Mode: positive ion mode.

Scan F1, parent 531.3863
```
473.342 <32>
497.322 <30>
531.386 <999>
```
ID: Likely formula C27H56O8 ([M+Na]+, ion C27H56NaO8+). Likely class: Organooxygen compounds. This ion alone may not settle the call. Elutes at 8.8 min.

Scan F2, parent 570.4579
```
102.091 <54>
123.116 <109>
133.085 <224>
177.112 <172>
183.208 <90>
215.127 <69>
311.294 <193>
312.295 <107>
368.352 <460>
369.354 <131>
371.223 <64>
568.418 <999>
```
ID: Likely formula C29H60O9 ([M+NH4]+, ion C29H64NO9+). Elutes at 9.1 min.

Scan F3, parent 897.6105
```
133.085 <39> "C6H13O3+"
421.341 <31>
427.210 <25>
897.611 <999> "C44H90NaO16+ precursor"
```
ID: Likely formula C44H90O16 ([M+Na]+, ion C44H90NaO16+). This ion alone may not settle the call. Elutes at 9.4 min.

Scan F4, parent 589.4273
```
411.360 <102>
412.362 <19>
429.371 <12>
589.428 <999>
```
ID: Likely formula C30H62O9 ([M+Na]+, ion C30H62NaO9+). Likely class: Organooxygen compounds. This ion alone may not settle the call. Elutes at 9.5 min.

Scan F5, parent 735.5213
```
133.086 <42> "C6H13O3+"
144.076 <20>
166.086 <15>
735.522 <999> "C37H76NaO12+ precursor"
```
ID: Likely formula C37H76O12 ([M+Na]+, ion C37H76NaO12+). Likely class: Organooxygen compounds. This ion alone may not settle the call. Elutes at 9.9 min.

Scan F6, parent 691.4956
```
133.086 <56> "C6H13O3+"
144.075 <18>
166.088 <23>
177.111 <34>
188.105 <15>
311.295 <23> "C20H39O2+"
333.186 <12>
377.212 <13>
421.236 <12> "C18H38NaO9+"
691.496 <999> "C35H72NaO11+ precursor"
```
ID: Likely formula C35H72O11 ([M+Na]+, ion C35H72NaO11+). Likely class: Organooxygen compounds. Elutes at 9.9 min.
Ranked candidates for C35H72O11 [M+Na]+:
- CCCCCCCCCCCCCCCOCCOCCOCCOCCOCCOCCOCCOCCOCCOCCO: 45%
- CCCCCCCCCCCCCOCCOCCOCCOCCOCCOCCOCCOCCOCCOCCOCC: 9%
- CCCCCCCCCCCCOCC(C)OCC(C)OCC(C)OCCOCCOCCOCCOCCOCCOCCO: 5%
- other: 41%

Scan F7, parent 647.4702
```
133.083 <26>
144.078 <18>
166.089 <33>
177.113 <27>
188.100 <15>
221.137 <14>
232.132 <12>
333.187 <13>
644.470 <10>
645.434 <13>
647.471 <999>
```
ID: Ion formula probably C33H68NaO10+. This scan alone may not settle the call. Elutes at 10.0 min.

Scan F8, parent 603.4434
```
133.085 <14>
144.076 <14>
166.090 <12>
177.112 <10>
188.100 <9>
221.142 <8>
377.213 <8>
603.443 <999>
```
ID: Ion formula probably C31H64NaO9+. This ion alone may not settle the call. Elutes at 10.0 min.

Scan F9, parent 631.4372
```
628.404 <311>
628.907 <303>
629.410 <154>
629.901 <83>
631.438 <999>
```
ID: Ion formula probably C32H64NaO10+. This ion alone may not settle the call. Elutes at 10.0 min.

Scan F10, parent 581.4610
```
133.086 <416>
144.077 <141>
166.090 <140>
177.110 <484>
221.139 <155>
283.263 <999> "C18H35O2+"
284.270 <228>
333.189 <164>
377.217 <156>
```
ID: [M+H]+ of C31H64O9; a weak lead is CCCCCCCCCCCCCCCOCCOCCOCCOCCOCCOCCOCCOCCO or something close to it. Elutes at 10.0 min.
Ranked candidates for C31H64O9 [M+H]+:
- CCCCCCCCCCCCCCCOCCOCCOCCOCCOCCOCCOCCOCCO: 56%
- other: 44%

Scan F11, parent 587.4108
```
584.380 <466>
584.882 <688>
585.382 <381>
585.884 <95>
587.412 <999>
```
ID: Ion formula probably C30H60NaO9+. This ion alone may not settle the call. Much of the strong signal is not assigned to this ion. Elutes at 10.1 min.

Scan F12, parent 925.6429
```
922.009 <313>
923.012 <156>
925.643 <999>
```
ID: The ion is C46H94NaO16+. This ion alone may not settle the call. Elutes at 10.2 min.

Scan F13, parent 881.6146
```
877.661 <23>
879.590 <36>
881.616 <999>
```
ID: Ion formula probably C44H90NaO15+. This ion alone may not settle the call. Elutes at 10.3 min.

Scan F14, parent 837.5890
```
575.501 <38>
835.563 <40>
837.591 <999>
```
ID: Ion formula probably C42H86NaO14+. This ion alone may not settle the call. Elutes at 10.3 min.

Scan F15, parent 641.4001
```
133.086 <199>
144.076 <116>
166.091 <102>
177.112 <132>
283.261 <68> "C18H35O2+"
311.295 <120> "C20H39O2+"
333.188 <58>
421.240 <50> "C18H38NaO9+"
641.399 <999> "C31H63KNaO9+ precursor"
```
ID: Ion formula probably C31H63KNaO9+. This ion alone may not settle the call. Elutes at 10.5 min.

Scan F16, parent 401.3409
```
109.101 <119> "C8H13+"
135.116 <88> "C10H15+"
145.101 <129> "C11H13+"
157.101 <144> "C12H13+"
159.117 <165> "C12H15+"
161.095 <81> "C11H13O+"
163.150 <76> "C12H19+"
175.112 <272> "C12H15O+"
201.126 <108> "C14H17O+"
211.150 <103> "C16H19+"
365.320 <122> "C27H41+ (2 H2O lost)"
383.330 <350> "C27H43O+ (H2O lost)"
384.332 <180>
401.342 <999> "C27H45O2+ precursor"
```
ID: [M+H]+ of C27H44O2; probably 7-Oxocholesterol, CC(C)CCCC(C)C1CCC2C3C(=O)C=C4CC(O)CCC4(C)C3CCC12C or a near isomer. Likely class: Steroids and steroid derivatives. Elutes at 10.8 min.
Ranked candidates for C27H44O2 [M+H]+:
- 7-Oxocholesterol, CC(C)CCCC(C)C1CCC2C3C(=O)C=C4CC(O)CCC4(C)C3CCC12C: 48%
- Cholesta-5,7-diene-1,3-diol, CC(C)CCCC(C)C1CCC2C3=CC=C4CC(O)CC(O)C4(C)C3CCC21C: 8%
- CC(C)CCCC(C)C1CCC2C3C(=O)C=C4CCCC(O)C4(C)C3CCC12C: 5%
- CC(C)CCCC(C)C1CCC2C3C(C=O)=C4CC(O)CCC4(C)C3CCC12C: 4%
- CCCCCCCCC1CCC2C3C(=O)C=C4CC(O)CCC4(C)C3CCC12C: 4%
- other: 31%

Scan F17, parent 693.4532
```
125.095 <17>
171.100 <21>
209.075 <24>
211.094 <108>
227.128 <47> "C12H19O4+"
437.213 <70> "C21H34NaO8+"
438.216 <32>
483.369 <44>
484.370 <23>
505.350 <264>
506.349 <98>
691.436 <84>
691.506 <25>
693.453 <999> "C37H66NaO10+ precursor"
```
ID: Ion formula probably C37H66NaO10+. Elutes at 10.9 min.

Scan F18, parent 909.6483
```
133.086 <16> "C6H13O3+"
177.113 <15>
909.648 <999> "C46H94NaO15+ precursor"
```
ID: Ion formula probably C46H94NaO15+. This ion alone may not settle the call. Elutes at 11.1 min.

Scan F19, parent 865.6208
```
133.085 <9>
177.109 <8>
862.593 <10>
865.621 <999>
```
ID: Ion formula probably C44H90NaO14+. This ion alone may not settle the call. Elutes at 11.2 min.

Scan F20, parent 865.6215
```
133.086 <18> "C6H13O3+"
862.605 <13>
865.622 <999> "C44H90NaO14+ precursor"
```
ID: Ion formula probably C44H90NaO14+. This ion alone may not settle the call. Elutes at 11.2 min.

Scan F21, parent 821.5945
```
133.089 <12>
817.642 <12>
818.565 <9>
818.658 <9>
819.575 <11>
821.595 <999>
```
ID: Ion formula probably C42H86NaO13+. This scan alone may not settle the call. Elutes at 11.2 min.

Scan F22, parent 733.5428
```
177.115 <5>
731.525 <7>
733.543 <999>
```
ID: The ion is C38H78NaO11+. This ion alone may not settle the call. Elutes at 11.3 min.

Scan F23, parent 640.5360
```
133.086 <999>
177.112 <774>
195.125 <103>
221.139 <196>
227.200 <198> "C14H27O2+"
255.234 <100> "C16H31O2+"
283.262 <189> "C18H35O2+"
311.295 <150> "C20H39O2+"
341.341 <135> "C22H45O2+"
371.227 <260> "C16H35O9+"
385.366 <117>
623.511 <379> "C34H71O9+ (NH3 lost)"
624.511 <180> "C33H70NO9+ (CH4 lost)"
640.537 <183> "C34H74NO9+ precursor"
```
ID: Likely formula C34H70O9 ([M+NH4]+, ion C34H74NO9+). Elutes at 11.3 min.
Ranked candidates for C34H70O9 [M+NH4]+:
- CCCCCCCCCCCCCCCCCCOCCOCCOCCOCCOCCOCCOCCOCCO: 52%
- other: 48%

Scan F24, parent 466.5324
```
242.285 <60> "C16H36N+"
270.315 <66> "C18H40N+"
466.533 <999> "C32H68N+ precursor"
```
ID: The ion is C32H68N+. Likely class: Organonitrogen compounds. This scan alone may not settle the call. Elutes at 11.4 min.

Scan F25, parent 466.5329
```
242.284 <36> "C16H36N+"
270.315 <44> "C18H40N+"
466.532 <999> "C32H68N+ precursor"
```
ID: The ion is C32H68N+. Likely class: Organonitrogen compounds. This scan alone may not settle the call. Elutes at 11.4 min.

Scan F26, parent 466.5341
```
242.285 <42> "C16H36N+"
270.317 <36> "C18H40N+"
466.533 <999> "C32H68N+ precursor"
```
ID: The ion is C32H68N+. Likely class: Organonitrogen compounds. This scan alone may not settle the call. Elutes at 11.4 min.

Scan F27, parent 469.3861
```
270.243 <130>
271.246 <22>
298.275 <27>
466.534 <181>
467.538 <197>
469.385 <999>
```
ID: The ion is C26H54NaO5+. This ion alone may not settle the call. Elutes at 11.5 min.

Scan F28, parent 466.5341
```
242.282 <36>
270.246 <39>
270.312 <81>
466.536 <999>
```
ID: Ion formula probably C32H68N+. Elutes at 11.5 min.

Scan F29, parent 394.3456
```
134.097 <129> "C9H12N+"
322.254 <50> "C23H32N+ (C5H12 lost)"
394.345 <999> "C28H44N+ precursor"
```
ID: [M+H]+ of C28H43N; best candidate, uncertain: DODPA, CC(C)(C)CC(C)(C)c1ccc(Nc2ccc(C(C)(C)CC(C)(C)C)cc2)cc1. Likely class: Benzene and substituted derivatives. Elutes at 12.0 min.
Ranked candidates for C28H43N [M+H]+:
- DODPA, CC(C)(C)CC(C)(C)c1ccc(Nc2ccc(C(C)(C)CC(C)(C)C)cc2)cc1: 57%
- CCCCCC(C)(C)c1ccc(Nc2ccc(C(C)(C)CCCCC)cc2)cc1: 6%
- other: 37%

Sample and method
Source given for the study: Homo sapiens
Mass spectrometer: maXis
Health: no asthma
Material: child mattress dust
Project: Mattress Dust
